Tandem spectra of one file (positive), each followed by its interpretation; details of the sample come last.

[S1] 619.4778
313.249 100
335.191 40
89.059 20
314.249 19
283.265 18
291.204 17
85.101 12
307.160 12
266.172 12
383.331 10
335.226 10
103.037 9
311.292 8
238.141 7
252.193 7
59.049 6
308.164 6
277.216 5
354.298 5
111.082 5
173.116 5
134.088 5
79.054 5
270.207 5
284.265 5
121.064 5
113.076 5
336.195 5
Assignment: Small ions: 89.059 C4H9O2+, 85.101 C6H13+, 59.049 C3H7O+. Often a marker: 89.059 (polyethylene glycol unit); isomers are possible. It comes off at 519 s.

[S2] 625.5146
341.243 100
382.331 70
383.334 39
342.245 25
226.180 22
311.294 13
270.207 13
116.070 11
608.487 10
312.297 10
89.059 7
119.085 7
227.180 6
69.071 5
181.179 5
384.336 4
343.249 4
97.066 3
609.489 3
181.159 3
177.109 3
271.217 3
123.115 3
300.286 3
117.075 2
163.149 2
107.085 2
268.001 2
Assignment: Losses from the precursor: NH3 to 608.487. Small ions: 119.085 C9H11+, 89.059 C4H9O2+. It comes off at 558 s.

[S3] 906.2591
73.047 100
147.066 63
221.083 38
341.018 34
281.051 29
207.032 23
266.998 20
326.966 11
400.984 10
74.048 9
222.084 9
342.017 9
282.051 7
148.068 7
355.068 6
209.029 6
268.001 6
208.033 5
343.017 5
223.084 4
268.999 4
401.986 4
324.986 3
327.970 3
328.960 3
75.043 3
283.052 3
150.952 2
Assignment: Reads as siloxane background ion. (p = 0.95). It comes off at 757 s.

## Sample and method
Species: Tunicata
Acquired on: 6545 Q-TOF LC/MS
Preparation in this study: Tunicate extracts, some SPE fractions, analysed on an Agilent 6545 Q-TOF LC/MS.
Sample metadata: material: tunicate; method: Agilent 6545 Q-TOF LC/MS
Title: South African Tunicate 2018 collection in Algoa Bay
